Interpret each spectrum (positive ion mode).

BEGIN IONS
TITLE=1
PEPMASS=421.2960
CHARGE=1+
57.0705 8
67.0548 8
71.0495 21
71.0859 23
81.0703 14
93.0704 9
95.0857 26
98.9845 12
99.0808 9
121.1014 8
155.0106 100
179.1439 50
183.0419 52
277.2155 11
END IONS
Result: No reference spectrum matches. No confident formula. Low-mass fragments fit 121.1014 C9H13+, 99.0808 C6H11O+, 95.0857 C7H11+, 93.0704 C7H9+, 81.0703 C6H9+, 71.0859 C5H11+, 71.0495 C4H7O+, 67.0548 C5H7+, 57.0705 C4H9+. Retention 7.2 min.

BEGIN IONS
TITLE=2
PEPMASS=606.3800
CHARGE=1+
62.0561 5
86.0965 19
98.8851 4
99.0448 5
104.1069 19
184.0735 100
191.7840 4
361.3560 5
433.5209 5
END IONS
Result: Tentatively the lipid PC 22:2;O (C30H56NO9P, [M+H]+). Retention 6.6 min.
Peaks:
86.0965 C5H12N+
99.0448 C5H7O2+
104.1069 C5H14NO+
184.0735 C5H15NO4P+

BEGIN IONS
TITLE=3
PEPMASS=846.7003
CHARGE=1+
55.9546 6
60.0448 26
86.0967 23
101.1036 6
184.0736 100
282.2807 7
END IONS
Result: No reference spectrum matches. No confident formula. Low-mass fragments fit 86.0967 C5H12N+, 60.0448 C2H6NO+. Retention 8.4 min.

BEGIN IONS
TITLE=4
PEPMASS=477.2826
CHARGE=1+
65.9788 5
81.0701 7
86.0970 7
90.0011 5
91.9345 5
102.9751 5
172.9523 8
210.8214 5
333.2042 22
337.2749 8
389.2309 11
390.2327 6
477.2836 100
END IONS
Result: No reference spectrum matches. No confident formula. Low-mass fragments fit 86.0970 C5H12N+, 81.0701 C6H9+. Retention 6.7 min.

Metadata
Organism or sample type: Mus musculus
Instrument: Q Exactive
Sample metadata: material: esophagus; method: reverse phase C18, positive ESI, Q Exactive; extract: methanol-water (1:1)
Project: ABX 3D Mouse Plates 1-16
Accession: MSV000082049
